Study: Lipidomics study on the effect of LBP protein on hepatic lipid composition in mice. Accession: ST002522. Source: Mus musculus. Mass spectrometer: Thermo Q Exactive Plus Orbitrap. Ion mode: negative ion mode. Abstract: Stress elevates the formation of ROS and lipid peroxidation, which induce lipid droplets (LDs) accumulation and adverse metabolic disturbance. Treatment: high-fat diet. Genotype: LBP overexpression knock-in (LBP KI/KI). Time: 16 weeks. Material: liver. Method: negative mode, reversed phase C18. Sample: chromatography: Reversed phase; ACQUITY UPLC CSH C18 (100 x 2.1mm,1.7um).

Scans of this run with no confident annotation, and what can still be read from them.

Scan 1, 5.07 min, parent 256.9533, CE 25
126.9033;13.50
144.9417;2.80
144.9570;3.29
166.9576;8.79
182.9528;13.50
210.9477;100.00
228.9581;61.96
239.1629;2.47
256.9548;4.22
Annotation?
Likely inorganic or metal-containing ion.

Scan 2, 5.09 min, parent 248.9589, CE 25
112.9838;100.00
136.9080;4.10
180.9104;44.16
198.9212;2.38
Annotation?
Likely inorganic or metal-containing ion. The spectrum may be mixed.

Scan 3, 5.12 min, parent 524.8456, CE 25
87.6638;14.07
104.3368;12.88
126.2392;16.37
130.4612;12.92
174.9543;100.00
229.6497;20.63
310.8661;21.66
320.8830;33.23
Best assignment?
Likely inorganic or metal-containing ion.
